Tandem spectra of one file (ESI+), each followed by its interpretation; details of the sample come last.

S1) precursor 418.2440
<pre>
97.0651 | 100 C6H9O+
123.0805 | 57
95.0858 | 49 C7H11+
130.1590 | 48
99.0444 | 47 C5H7O2+
101.0601 | 37 C5H9O2+
74.0965 | 36
113.0599 | 25 C6H9O2+
137.0960 | 22 C9H13O+
109.0650 | 18 C7H9O+
169.0860 | 17 C9H13O3+
109.1014 | 17 C8H13+
115.0755 | 17 C6H11O2+
111.0807 | 16 C7H11O+
</pre>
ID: Tentative composition C20H36NO8+. (p = 0.80). RT = 5.1 min

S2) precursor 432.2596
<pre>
74.0964 | 100
97.0651 | 90 C6H9O+
169.0858 | 75 C9H13O3+
123.0805 | 66
99.0443 | 62 C5H7O2+
109.0650 | 53 C7H9O+
113.0599 | 53 C6H9O2+
111.0443 | 48 C6H7O2+
111.0807 | 42 C7H11O+
101.0600 | 36 C5H9O2+
115.0755 | 33 C6H11O2+
95.0858 | 28 C7H11+
121.1013 | 27 C9H13+
153.0910 | 25 C9H13O2+
</pre>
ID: Tentative composition C21H38NO8+. (p = 0.89). RT = 5.1 min

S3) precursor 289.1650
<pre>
113.0601 | 100 C6H9O2+
97.0652 | 92 C6H9O+
95.0858 | 82 C7H11+
212.1363 | 77
101.0601 | 68 C5H9O2+
99.0443 | 63 C5H7O2+
123.0805 | 63
87.0443 | 56 C4H7O2+
111.0808 | 50 C7H11O+
194.1258 | 47
271.1689 | 44
111.0444 | 43 C6H7O2+
121.1013 | 40 C9H13+
109.0654 | 38 C7H9O+
</pre>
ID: C14H25O6+; most likely C14H24O6 as [M+H]+. No structure assigned. (p = 0.72). RT = 5.1 min

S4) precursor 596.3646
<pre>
121.0649 | 100 C8H9O+
89.0599 | 79 C4H9O2+
133.0859 | 50 C6H13O3+
165.0910 | 44 C10H13O2+
97.0651 | 24 C6H9O+
93.0702 | 21 C7H9+
87.0443 | 18 C4H7O2+
99.0444 | 17 C5H7O2+
209.1173 | 16 C12H17O3+
123.0805 | 16
177.1123 | 16 C8H17O4+
101.0600 | 10 C5H9O2+
115.0756 | 10 C6H11O2+
109.0651 | 9 C7H9O+
</pre>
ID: [M+NH4]+ of C28H50O12, probably OCCOCCOCCOCCOCCOCCOCCOCCOCCOCCOCCOc1ccccc1. Likely class: Phenol ethers. (p = 0.74). RT = 5.1 min.
Possible structures for C28H50O12 [M+NH4]+ (probability): OCCOCCOCCOCCOCCOCCOCCOCCOCCOCCOCCOc1ccccc1 (0.74); none of these (0.26)

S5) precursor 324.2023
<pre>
99.0443 | 100 C5H7O2+
97.0651 | 40 C6H9O+
113.0600 | 22 C6H9O2+
71.0492 | 21 C4H7O+
87.0443 | 18 C4H7O2+
101.0600 | 16 C5H9O2+
57.0337 | 15 C3H5O+
85.0650 | 14 C5H9O+
115.0757 | 11 C6H11O2+
111.0807 | 11 C7H11O+
73.0648 | 11 C4H9O+
123.0806 | 9
157.0860 | 9 C8H13O3+
109.0651 | 8 C7H9O+
</pre>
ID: [M+NH4]+ of C14H26O7; a weak lead is C(COCCOCC1CO1)OCCOCCOCC1CO1 or something close to it. (p = 0.50). RT = 5.2 min.
Possible structures for C14H26O7 [M+NH4]+ (probability): C(COCCOCC1CO1)OCCOCCOCC1CO1 (0.10); COCOC(C1COC(C)(C)O1)C1OC(C)(C)OC1CO (0.03); none of these (0.87)

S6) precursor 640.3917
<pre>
121.0650 | 100 C8H9O+
89.0599 | 82 C4H9O2+
133.0860 | 53 C6H13O3+
165.0911 | 51 C10H13O2+
177.1122 | 19 C8H17O4+
93.0702 | 19 C7H9+
209.1173 | 19 C12H17O3+
87.0442 | 17 C4H7O2+
147.0808 | 12 C10H11O+
130.1592 | 10
97.0653 | 10 C6H9O+
623.3644 | 10 C30H55O13+ (loss of NH3)
99.0446 | 8 C5H7O2+
123.0804 | 7
</pre>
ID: [M+NH4]+ of C30H54O13, probably OCCOCCOCCOCCOCCOCCOCCOCCOCCOCCOCCOCCOc1ccccc1. Likely class: Phenol ethers. (p = 0.74). RT = 5.2 min.
Possible structures for C30H54O13 [M+NH4]+ (probability): OCCOCCOCCOCCOCCOCCOCCOCCOCCOCCOCCOCCOc1ccccc1 (0.74); none of these (0.26)

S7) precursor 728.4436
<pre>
121.0650 | 100 C8H9O+
89.0599 | 85 C4H9O2+
133.0860 | 49 C6H13O3+
165.0911 | 41 C10H13O2+
87.0443 | 19 C4H7O2+
177.1122 | 17 C8H17O4+
93.0702 | 16 C7H9+
209.1172 | 14 C12H17O3+
147.0805 | 10 C10H11O+
91.0544 | 6 C7H7+
728.4424 | 5 C34H66NO15+ precursor
131.0703 | 5 C6H11O3+
103.0545 | 4 C8H7+
221.1387 | 4
</pre>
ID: [M+NH4]+ of C34H62O15; best candidate, uncertain: OCCOCCOCCOCCOCCOCCOCCOCCOCCOCCOCCOCCOCCOCCOc1ccccc1. Likely class: Phenol ethers. (p = 0.64). RT = 5.2 min.
Possible structures for C34H62O15 [M+NH4]+ (probability): OCCOCCOCCOCCOCCOCCOCCOCCOCCOCCOCCOCCOCCOCCOc1ccccc1 (0.64); none of these (0.36)

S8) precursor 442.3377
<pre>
59.0494 | 100 C3H7O+
117.0912 | 47 C6H13O2+
175.1328 | 18 C9H19O3+
130.1590 | 18
74.0965 | 9
425.3102 | 8 C21H45O8+ (loss of NH3)
57.0338 | 7 C3H5O+
233.1749 | 5 C12H25O4+
115.0756 | 3
97.0652 | 3
99.0808 | 2
123.0805 | 2
251.1853 | 2
</pre>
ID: [M+NH4]+ of C21H44O8, probably PPG (7), CC(O)COC(C)COC(C)COC(C)COC(C)COC(C)COC(C)CO. (p = 0.85). RT = 5.2 min.
Possible structures for C21H44O8 [M+NH4]+ (probability): PPG (7), CC(O)COC(C)COC(C)COC(C)COC(C)COC(C)COC(C)CO (0.85); CC(O)COCC(C)OCC(C)OCC(C)OCC(C)OCC(C)OCC(C)O (0.03); none of these (0.12)

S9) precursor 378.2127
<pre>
99.0443 | 100 C5H7O2+
97.0651 | 84 C6H9O+
113.0599 | 58 C6H9O2+
115.0756 | 45 C6H11O2+
101.0601 | 35 C5H9O2+
123.0805 | 25
109.0651 | 23 C7H9O+
157.0860 | 23 C8H13O3+
111.0807 | 21 C7H11O+
57.0337 | 20 C3H5O+
95.0495 | 19 C6H7O+
74.0965 | 18
59.0493 | 18 C3H7O+
95.0858 | 16 C7H11+
</pre>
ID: C17H32NO8+; most likely C17H28O8 as [M+NH4]+. No structure assigned. A better scan would help confirm this. (p = 0.73). RT = 5.3 min

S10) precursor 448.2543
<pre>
97.0651 | 100 C6H9O+
99.0444 | 86 C5H7O2+
123.0806 | 57
113.0600 | 53 C6H9O2+
101.0601 | 44 C5H9O2+
109.0651 | 42 C7H9O+
74.0965 | 37 C4H12N+
115.0756 | 37 C6H11O2+
169.0860 | 30 C9H13O3+
111.0807 | 28 C7H11O+
95.0858 | 26 C7H11+
157.0861 | 25 C8H13O3+
127.0755 | 24 C7H11O2+
130.1590 | 19 C8H20N+
</pre>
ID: Tentative composition C21H38NO9+. This ion alone may not settle the call. (p = 0.71). RT = 5.3 min

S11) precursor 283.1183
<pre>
119.0493 | 100 C8H7O+
123.0805 | 20
265.1441 | 12
113.0600 | 11 C6H9O2+
205.1224 | 10 C13H17O2+ (loss of CH2O4)
177.1273 | 9 C12H17O+
109.0651 | 9 C7H9O+
111.0444 | 8 C6H7O2+
97.0651 | 8 C6H9O+
93.0702 | 7 C7H9+
225.1123 | 7 C12H17O4+ (loss of C2H2O2)
119.0857 | 7 C9H11+
111.0808 | 7 C7H11O+
159.1168 | 6 C12H15+
</pre>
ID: C14H19O6+; most likely C14H18O6 as [M+H]+. No structure assigned. (p = 0.80). RT = 5.3 min

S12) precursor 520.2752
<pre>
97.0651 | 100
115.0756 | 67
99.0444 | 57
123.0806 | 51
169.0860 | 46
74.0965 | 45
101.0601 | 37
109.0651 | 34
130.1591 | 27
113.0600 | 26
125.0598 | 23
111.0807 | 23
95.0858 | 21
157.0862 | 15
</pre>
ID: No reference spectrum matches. Formula candidates: C24H42NO11+ (score 0.41, explains 100%). Low-mass fragments fit 130.1591 C8H20N+, 95.0858 C7H11+, 74.0965 C4H12N+. RT = 5.3 min

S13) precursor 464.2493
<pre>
97.0652 | 100 C6H9O+
99.0444 | 75 C5H7O2+
115.0756 | 46 C6H11O2+
113.0600 | 40 C6H9O2+
74.0965 | 37
101.0601 | 34 C5H9O2+
123.0806 | 34
109.0651 | 31 C7H9O+
169.0861 | 23 C9H13O3+
111.0808 | 22 C7H11O+
130.1591 | 20
125.0598 | 20 C7H9O2+
95.0859 | 17 C7H11+
111.0444 | 17 C6H7O2+
</pre>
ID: Tentative composition C21H38NO10+. This spectrum alone may not be enough to confirm it. (p = 0.53). RT = 5.4 min

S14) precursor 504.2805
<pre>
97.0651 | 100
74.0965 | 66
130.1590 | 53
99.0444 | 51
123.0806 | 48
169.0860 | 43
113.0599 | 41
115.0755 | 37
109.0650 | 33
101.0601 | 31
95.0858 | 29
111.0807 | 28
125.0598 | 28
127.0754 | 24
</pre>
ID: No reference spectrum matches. Formula candidates: C24H42NO10+ (score 0.43, explains 100%). Low-mass fragments fit 130.1590 C8H20N+, 95.0858 C7H11+, 74.0965 C4H12N+. RT = 5.4 min

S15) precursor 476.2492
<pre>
97.0651 | 100 C6H9O+
99.0444 | 68 C5H7O2+
115.0756 | 48 C6H11O2+
123.0806 | 48
74.0965 | 38
169.0860 | 36 C9H13O3+
109.0651 | 31 C7H9O+
130.1590 | 31
101.0601 | 29 C5H9O2+
95.0858 | 25 C7H11+
157.0860 | 23 C8H13O3+
113.0599 | 23 C6H9O2+
111.0807 | 23 C7H11O+
125.0598 | 21 C7H9O2+
</pre>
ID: Tentative composition C22H38NO10+. (p = 0.84). RT = 5.4 min

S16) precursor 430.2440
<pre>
74.0965 | 100
130.1590 | 39
169.0860 | 32 C9H13O3+
123.0806 | 31
97.0651 | 28 C6H9O+
109.0651 | 23 C7H9O+
113.0600 | 21 C6H9O2+
99.0444 | 19 C5H7O2+
111.0807 | 16 C7H11O+
111.0443 | 15 C6H7O2+
125.0597 | 14 C7H9O2+
101.0601 | 13 C5H9O2+
115.0756 | 12 C6H11O2+
139.0752 | 12 C8H11O2+
</pre>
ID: Tentative composition C21H36NO8+. (p = 0.89). RT = 5.5 min

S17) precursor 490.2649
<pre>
74.0965 | 100
97.0651 | 58 C6H9O+
99.0443 | 41 C5H7O2+
130.1590 | 35
123.0805 | 31
115.0756 | 28 C6H11O2+
113.0599 | 25 C6H9O2+
109.0650 | 18 C7H9O+
101.0601 | 17 C5H9O2+
169.0860 | 17 C9H13O3+
111.0807 | 17 C7H11O+
95.0858 | 15 C7H11+
125.0597 | 13 C7H9O2+
157.0860 | 12 C8H13O3+
</pre>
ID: Tentative composition C23H40NO10+. (p = 0.57). RT = 5.5 min

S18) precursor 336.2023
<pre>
97.0651 | 100 C6H9O+
101.0601 | 63 C5H9O2+
95.0858 | 57 C7H11+
131.0703 | 50 C6H11O3+
59.0493 | 46 C3H7O+
85.0649 | 34 C5H9O+
55.0545 | 33 C4H7+
99.0444 | 31 C5H7O2+
336.2022 | 31 C15H30NO7+ precursor
123.0806 | 28
57.0337 | 26 C3H5O+
115.0756 | 26 C6H11O2+
71.0492 | 25 C4H7O+
111.0807 | 17 C7H11O+
</pre>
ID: C15H30NO7+; most likely C15H26O7 as [M+NH4]+. No structure assigned. (p = 0.84). RT = 5.6 min

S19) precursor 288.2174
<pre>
179.1065 | 100
149.1325 | 95 C11H17+
109.1014 | 76 C8H13+
253.1799 | 65 C15H25O3+ (loss of H2O + NH3)
271.1902 | 42 C15H27O4+ (loss of NH3)
235.1695 | 36 C15H23O2+ (loss of 2 H2O + NH3)
189.1636 | 34 C14H21+ (loss of CH9NO4)
225.1851 | 34 C14H25O2+ (loss of CH5NO2)
217.1588 | 34 C15H21O+ (loss of H9NO3)
115.0756 | 32 C6H11O2+
97.0651 | 31 C6H9O+
125.1325 | 22 C9H17+
95.0858 | 21 C7H11+
207.1743 | 21 C14H23O+ (loss of CH7NO3)
</pre>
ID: C15H30NO4+; most likely C15H26O4 as [M+NH4]+. No structure assigned. (p = 0.99). RT = 5.6 min

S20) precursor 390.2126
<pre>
99.0443 | 100 C5H7O2+
97.0651 | 46 C6H9O+
157.0860 | 41 C8H13O3+
113.0599 | 19 C6H9O2+
74.0965 | 19
115.0755 | 18 C6H11O2+
123.0805 | 16
101.0601 | 15 C5H9O2+
109.0651 | 12 C7H9O+
111.0807 | 12 C7H11O+
95.0858 | 10 C7H11+
169.0859 | 9 C9H13O3+
131.0702 | 8 C6H11O3+
125.0597 | 8 C7H9O2+
</pre>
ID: C18H32NO8+; most likely C18H28O8 as [M+NH4]+. No structure assigned. (p = 0.84). RT = 5.6 min

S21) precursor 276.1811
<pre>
99.0807 | 100 C6H11O+
127.0754 | 98 C7H11O2+
113.0599 | 43 C6H9O2+
57.0337 | 24 C3H5O+
185.1171 | 15 C10H17O3+ (loss of C3H9NO2)
227.1279 | 8 C12H19O4+ (loss of CH7NO)
111.0807 | 6 C7H11O+
167.1066 | 5 C10H15O2+
99.0444 | 5 C5H7O2+
125.0961 | 5 C8H13O+
109.0650 | 4 C7H9O+
81.0700 | 4
107.0858 | 4
101.0601 | 3
</pre>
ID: C13H26NO5+; most likely C13H22O5 as [M+NH4]+. No structure assigned. (p = 0.87). RT = 5.6 min

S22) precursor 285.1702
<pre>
101.0601 | 100 C5H9O2+
127.0754 | 54 C7H11O2+
125.0962 | 47 C8H13O+
107.0858 | 45 C8H11+
99.0443 | 45 C5H7O2+
97.0651 | 44 C6H9O+
167.1066 | 43 C10H15O2+
123.0805 | 38
99.0807 | 32 C6H11O+
109.0651 | 27 C7H9O+
59.0493 | 27 C3H7O+
69.0699 | 25 C5H9+
81.0700 | 22 C6H9+
113.0599 | 19 C6H9O2+
</pre>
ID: C15H25O5+; most likely C15H24O5 as [M+H]+. No structure assigned. (p = 0.75). RT = 5.6 min

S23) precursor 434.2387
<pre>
74.0965 | 100
97.0651 | 79 C6H9O+
99.0444 | 71 C5H7O2+
113.0600 | 36 C6H9O2+
123.0806 | 31
101.0601 | 31 C5H9O2+
169.0859 | 27 C9H13O3+
115.0756 | 26 C6H11O2+
109.0650 | 24 C7H9O+
111.0807 | 22 C7H11O+
157.0859 | 19 C8H13O3+
95.0858 | 17 C7H11+
125.0598 | 16 C7H9O2+
141.0909 | 12 C8H13O2+
</pre>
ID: Tentative composition C20H36NO9+. (p = 0.62). RT = 5.7 min

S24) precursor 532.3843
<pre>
89.0599 | 100
133.0859 | 65
130.1590 | 59
74.0965 | 57
57.0701 | 54 C4H9+
515.3566 | 43 C28H51O8+ (loss of NH3)
97.0651 | 42 C6H9O+
121.0649 | 37 C8H9O+
403.2326 | 36 C20H35O8+
277.2164 | 35 C18H29O2+
165.0910 | 31 C10H13O2+
123.0806 | 29
233.1901 | 29 C16H25O+
99.0443 | 25 C5H7O2+
</pre>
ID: Tentative composition C28H54NO8+. (p = 0.83). RT = 5.7 min

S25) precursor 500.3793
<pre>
59.0493 | 100 C3H7O+
117.0912 | 45 C6H13O2+
175.1328 | 18 C9H19O3+
130.1590 | 10
74.0965 | 7
233.1749 | 7 C12H25O4+
57.0337 | 6 C3H5O+
483.3519 | 4 C24H51O9+ (loss of NH3)
115.0756 | 4
97.0651 | 3
99.0807 | 2
123.0805 | 2
</pre>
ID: [M+NH4]+ of C24H50O9, probably PPG (8), CC(O)COC(C)COC(C)COC(C)COC(C)COC(C)COC(C)COC(C)CO. Likely class: Organooxygen compounds. (p = 0.71). RT = 5.7 min.
Possible structures for C24H50O9 [M+NH4]+ (probability): PPG (8), CC(O)COC(C)COC(C)COC(C)COC(C)COC(C)COC(C)COC(C)CO (0.71); CC(O)COC(C)COC(C)COC(C)COCC(C)OCC(C)OCC(C)OCC(C)O (0.06); none of these (0.23)

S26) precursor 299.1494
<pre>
112.0522 | 100
85.0286 | 92 C4H5O2+
113.0599 | 76 C6H9O2+
151.0754 | 71 C9H11O2+
111.0807 | 71 C7H11O+
123.0805 | 69
111.0444 | 67 C6H7O2+
109.0651 | 61 C7H9O+
125.0598 | 48 C7H9O2+
139.1116 | 41 C9H15O+
97.0651 | 40 C6H9O+
99.0444 | 26 C5H7O2+
95.0857 | 25 C7H11+
127.0755 | 24 C7H11O2+
</pre>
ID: C15H23O6+; most likely C15H22O6 as [M+H]+. No structure assigned. (p = 0.86). RT = 5.7 min

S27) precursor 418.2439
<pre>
97.0651 | 100 C6H9O+
99.0444 | 65 C5H7O2+
74.0965 | 60
113.0599 | 50 C6H9O2+
123.0805 | 48
101.0601 | 35 C5H9O2+
111.0807 | 34 C7H11O+
115.0755 | 34 C6H11O2+
109.0651 | 34 C7H9O+
95.0858 | 31 C7H11+
87.0443 | 31 C4H7O2+
121.1013 | 29 C9H13+
137.0960 | 29 C9H13O+
169.0859 | 24 C9H13O3+
</pre>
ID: Tentative composition C20H36NO8+. (p = 0.77). RT = 5.7 min

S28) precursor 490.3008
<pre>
97.0651 | 100 C6H9O+
113.0599 | 62 C6H9O2+
99.0443 | 55 C5H7O2+
123.0805 | 34
115.0755 | 31 C6H11O2+
74.0965 | 31
101.0600 | 26 C5H9O2+
111.0807 | 25 C7H11O+
95.0858 | 22 C7H11+
130.1591 | 20
109.0650 | 20 C7H9O+
169.0859 | 19 C9H13O3+
157.0860 | 17 C8H13O3+
125.0598 | 15 C7H9O2+
</pre>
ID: Tentative composition C24H44NO9+. (p = 0.87). RT = 5.8 min

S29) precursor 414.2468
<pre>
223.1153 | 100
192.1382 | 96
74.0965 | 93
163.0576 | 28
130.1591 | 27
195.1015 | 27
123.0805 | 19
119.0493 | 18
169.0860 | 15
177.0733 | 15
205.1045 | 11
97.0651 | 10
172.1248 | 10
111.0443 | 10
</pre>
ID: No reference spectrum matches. No confident formula. Low-mass fragments fit 130.1591 C8H20N+, 74.0965 C4H12N+. RT = 5.8 min

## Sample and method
Species named by the depositors: Cyanobacteria
Instrument: Q Exactive
Study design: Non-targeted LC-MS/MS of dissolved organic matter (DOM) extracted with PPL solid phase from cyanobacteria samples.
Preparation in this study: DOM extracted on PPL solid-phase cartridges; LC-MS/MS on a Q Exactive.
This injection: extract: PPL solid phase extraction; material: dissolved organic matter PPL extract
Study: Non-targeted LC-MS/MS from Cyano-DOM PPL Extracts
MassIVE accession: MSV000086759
